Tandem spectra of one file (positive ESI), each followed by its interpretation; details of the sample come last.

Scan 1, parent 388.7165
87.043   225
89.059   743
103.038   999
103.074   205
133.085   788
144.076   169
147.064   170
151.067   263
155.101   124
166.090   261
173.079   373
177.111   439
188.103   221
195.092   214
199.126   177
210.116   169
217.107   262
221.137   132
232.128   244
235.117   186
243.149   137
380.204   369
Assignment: By mass alone: 144.076 C5H10N3O2+, 103.038 C4H7O3+, 89.059 C4H9O2+. RT = 3.3 min

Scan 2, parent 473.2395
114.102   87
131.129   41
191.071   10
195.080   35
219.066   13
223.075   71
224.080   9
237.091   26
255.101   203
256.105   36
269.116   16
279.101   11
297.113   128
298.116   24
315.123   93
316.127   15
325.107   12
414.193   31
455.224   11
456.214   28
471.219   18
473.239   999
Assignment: Tentative formulas, best first: C24H33N4O6+, score 0.56. If C24H33N4O6+: peaks explained: 456.214 C24H30N3O6+, 325.107 C19H17O5+, 315.123 C18H19O5+, 297.113 C18H17O4+, 279.101 C18H15O3+, 269.116 C17H17O3+, 255.101 C16H15O3+, 237.091 C16H13O2+, 223.075 C15H11O2+, 195.080 C14H11O+, 191.071 C11H11O3+, 131.129 C5H15N4+, 114.102 C5H12N3+. Precursor loses NH3 to 456.214. RT = 3.1 min

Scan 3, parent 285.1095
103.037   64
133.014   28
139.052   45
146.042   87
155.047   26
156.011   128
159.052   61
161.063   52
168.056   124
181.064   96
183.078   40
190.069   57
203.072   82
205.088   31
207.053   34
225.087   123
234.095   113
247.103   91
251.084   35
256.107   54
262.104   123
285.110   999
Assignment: Best ion formula, uncertain: C15H18NaO4+. This scan alone may not settle the call. RT = 3.0 min

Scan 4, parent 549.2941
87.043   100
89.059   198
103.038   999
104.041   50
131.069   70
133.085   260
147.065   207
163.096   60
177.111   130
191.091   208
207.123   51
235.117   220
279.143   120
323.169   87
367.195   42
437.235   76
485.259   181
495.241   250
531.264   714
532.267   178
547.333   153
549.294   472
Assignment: By mass alone: 103.038 C4H7O3+, 89.059 C4H9O2+, 87.043 C4H7O2+. RT = 3.0 min

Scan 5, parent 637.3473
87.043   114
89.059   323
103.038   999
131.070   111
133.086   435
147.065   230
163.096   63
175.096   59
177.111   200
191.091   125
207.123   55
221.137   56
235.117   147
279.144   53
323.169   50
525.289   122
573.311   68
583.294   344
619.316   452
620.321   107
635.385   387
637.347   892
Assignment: Tentative formulas, best first: C36H49N2O8+, score 0.13. By mass alone: 103.038 C4H7O3+, 89.059 C4H9O2+, 87.043 C4H7O2+. RT = 3.2 min

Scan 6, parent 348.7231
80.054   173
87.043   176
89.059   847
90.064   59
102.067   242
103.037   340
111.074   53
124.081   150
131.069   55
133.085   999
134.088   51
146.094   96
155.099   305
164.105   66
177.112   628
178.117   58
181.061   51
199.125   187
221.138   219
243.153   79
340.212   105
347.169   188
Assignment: By mass alone: 89.059 C4H9O2+, 87.043 C4H7O2+. RT = 3.2 min

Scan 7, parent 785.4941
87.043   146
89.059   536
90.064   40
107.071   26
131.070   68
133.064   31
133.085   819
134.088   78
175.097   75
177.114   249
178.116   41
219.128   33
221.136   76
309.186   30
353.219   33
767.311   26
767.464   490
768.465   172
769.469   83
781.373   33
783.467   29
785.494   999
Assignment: Best ion formula, uncertain: C34H74NO18+. What was isolated is the M+1 isotope of that ion. RT = 3.3 min

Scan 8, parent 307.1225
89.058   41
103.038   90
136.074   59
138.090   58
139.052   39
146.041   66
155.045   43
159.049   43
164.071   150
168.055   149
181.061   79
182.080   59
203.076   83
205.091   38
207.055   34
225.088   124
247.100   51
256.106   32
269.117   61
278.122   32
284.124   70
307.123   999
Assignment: Tentative formulas, best first: C14H19N4O2S+, score 0.10. Precursor loses C2H4O2 to 247.100. RT = 3.1 min

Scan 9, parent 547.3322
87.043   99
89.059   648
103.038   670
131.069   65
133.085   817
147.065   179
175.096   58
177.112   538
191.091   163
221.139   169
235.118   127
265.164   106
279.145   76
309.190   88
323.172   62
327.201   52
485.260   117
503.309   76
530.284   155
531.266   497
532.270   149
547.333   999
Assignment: Tentatively dodecaethylene glycol, OCCOCCOCCOCCOCCOCCOCCOCCOCCOCCOCCOCCO (C24H50O13, [M+H]+). Likely class: Organooxygen compounds. RT = 3.1 min.
Peaks:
87.043: C4H7O2+
89.059: C4H9O2+
103.038: C4H7O3+
131.069: C6H11O3+
133.085: C6H13O3+
147.065: C6H11O4+
175.096: C8H15O4+
177.112: C8H17O4+
191.091: C8H15O5+
221.139: C10H21O5+
235.118: C10H19O6+
265.164: C12H25O6+
279.145: C12H23O7+
309.190: C14H29O7+
327.201: C14H31O8+
485.260: C21H41O12+
547.333: C24H51O13+ (precursor)
Possible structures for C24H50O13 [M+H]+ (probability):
dodecaethylene glycol, OCCOCCOCCOCCOCCOCCOCCOCCOCCOCCOCCOCCO (0.55)
OCCOCCOCCOCCOCCOCCCCOCCOCCOCCOCCOCCOO (0.14)
none of these (0.31)

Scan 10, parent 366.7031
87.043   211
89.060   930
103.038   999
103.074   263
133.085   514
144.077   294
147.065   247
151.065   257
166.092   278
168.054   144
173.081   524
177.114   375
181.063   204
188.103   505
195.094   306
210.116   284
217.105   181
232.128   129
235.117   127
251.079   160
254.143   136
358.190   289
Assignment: By mass alone: 103.038 C4H7O3+, 89.060 C4H9O2+. RT = 3.3 min

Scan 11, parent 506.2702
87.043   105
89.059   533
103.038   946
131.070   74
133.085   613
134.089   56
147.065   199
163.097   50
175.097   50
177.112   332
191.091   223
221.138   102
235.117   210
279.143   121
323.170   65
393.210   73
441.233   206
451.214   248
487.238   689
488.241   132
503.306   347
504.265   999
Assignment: By mass alone: 103.038 C4H7O3+, 89.059 C4H9O2+, 87.043 C4H7O2+. RT = 3.0 min

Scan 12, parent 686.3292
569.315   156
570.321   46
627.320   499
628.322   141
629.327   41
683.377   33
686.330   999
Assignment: Tentative formulas, best first: C33H53NO12P+, score 0.14. RT = 3.2 min

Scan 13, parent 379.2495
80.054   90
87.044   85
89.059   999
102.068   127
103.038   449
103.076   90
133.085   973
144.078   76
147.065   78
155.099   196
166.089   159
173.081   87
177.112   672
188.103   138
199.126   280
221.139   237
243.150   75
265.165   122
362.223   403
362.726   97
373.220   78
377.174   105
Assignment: Best ion formula, uncertain: C22H35O5+. This scan alone may not settle the call. RT = 3.3 min.
Peaks:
87.044: C4H7O2+
103.076: C5H11O2+
147.065: C6H11O4+
173.081: C8H13O4+

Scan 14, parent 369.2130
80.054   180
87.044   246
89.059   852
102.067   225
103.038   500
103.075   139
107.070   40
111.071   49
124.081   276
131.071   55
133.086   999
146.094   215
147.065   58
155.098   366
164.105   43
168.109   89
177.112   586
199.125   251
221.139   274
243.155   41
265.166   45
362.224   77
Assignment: Reads as magnesium adduct ion (MgC15H36NO5Cl+). RT = 3.3 min

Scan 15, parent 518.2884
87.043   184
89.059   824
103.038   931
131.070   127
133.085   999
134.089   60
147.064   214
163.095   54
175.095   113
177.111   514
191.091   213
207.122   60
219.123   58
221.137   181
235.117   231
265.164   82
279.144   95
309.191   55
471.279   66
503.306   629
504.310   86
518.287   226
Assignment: Tentative formulas, best first: C25H45NO8P+, score 0.19. By mass alone: 103.038 C4H7O3+, 89.059 C4H9O2+, 87.043 C4H7O2+. RT = 3.0 min

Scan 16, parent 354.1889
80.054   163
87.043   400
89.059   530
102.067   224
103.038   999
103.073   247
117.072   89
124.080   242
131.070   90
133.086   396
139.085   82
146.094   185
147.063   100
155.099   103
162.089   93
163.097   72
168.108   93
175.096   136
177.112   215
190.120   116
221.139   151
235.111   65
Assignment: By mass alone: 133.086 C6H13O3+, 103.038 C4H7O3+, 89.059 C4H9O2+, 87.043 C4H7O2+. RT = 3.3 min

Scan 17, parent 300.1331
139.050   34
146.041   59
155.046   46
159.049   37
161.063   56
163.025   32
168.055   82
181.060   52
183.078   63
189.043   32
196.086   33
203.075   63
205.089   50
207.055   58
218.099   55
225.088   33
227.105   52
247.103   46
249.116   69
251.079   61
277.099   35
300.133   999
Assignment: Best ion formula, uncertain: C16H18N3O3+. This scan alone may not settle the call. RT = 3.1 min

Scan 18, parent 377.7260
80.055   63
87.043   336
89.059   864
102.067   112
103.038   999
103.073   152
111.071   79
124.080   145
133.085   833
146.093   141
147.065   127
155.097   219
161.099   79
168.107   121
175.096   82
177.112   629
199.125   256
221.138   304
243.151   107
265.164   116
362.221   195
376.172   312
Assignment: By mass alone: 103.038 C4H7O3+, 89.059 C4H9O2+. RT = 3.3 min

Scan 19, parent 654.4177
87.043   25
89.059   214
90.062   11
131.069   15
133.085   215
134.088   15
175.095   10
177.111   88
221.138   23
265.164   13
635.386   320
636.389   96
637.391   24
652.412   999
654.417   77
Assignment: Likely HO-PEG14-OH, OCCOCCOCCOCCOCCOCCOCCOCCOCCOCCOCCOCCOCCOCCO (C28H58O15, [M+NH4]+). What was isolated is the M+2 isotope of that ion. RT = 3.2 min

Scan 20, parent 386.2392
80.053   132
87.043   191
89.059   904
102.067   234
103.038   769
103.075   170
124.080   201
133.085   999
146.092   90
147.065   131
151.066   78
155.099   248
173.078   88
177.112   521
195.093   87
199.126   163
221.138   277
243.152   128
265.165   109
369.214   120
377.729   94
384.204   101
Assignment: Best ion formula, uncertain: C16H36NO9+. RT = 3.3 min.
Peaks:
87.043: C4H7O2+
89.059: C4H9O2+
103.038: C4H7O3+
103.075: C5H11O2+
133.085: C6H13O3+
147.065: C6H11O4+
177.112: C8H17O4+
221.138: C10H21O5+
265.165: C12H25O6+

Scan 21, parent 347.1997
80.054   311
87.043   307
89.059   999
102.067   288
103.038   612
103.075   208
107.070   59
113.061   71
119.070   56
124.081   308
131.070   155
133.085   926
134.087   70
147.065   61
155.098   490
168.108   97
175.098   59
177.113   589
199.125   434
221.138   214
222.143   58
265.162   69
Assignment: Reads as magnesium adduct ion (MgC18H31N2OS+). RT = 3.3 min

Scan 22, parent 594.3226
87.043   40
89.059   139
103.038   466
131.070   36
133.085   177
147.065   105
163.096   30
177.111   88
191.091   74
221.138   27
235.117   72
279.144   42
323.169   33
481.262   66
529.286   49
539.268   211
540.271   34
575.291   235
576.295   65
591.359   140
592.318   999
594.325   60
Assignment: Best ion formula, uncertain: C30H45N5NaO6+. The call may need more than this one scan. Some main peaks are unassigned, so the spectrum may be mixed. RT = 3.1 min

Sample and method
Species: Homo sapiens
Instrument: maXis
Study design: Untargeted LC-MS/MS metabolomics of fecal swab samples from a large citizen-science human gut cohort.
Material: feces
Extract: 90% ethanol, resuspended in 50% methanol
Dataset: AmericanGut3K dataset
Tags: Fecal
MassIVE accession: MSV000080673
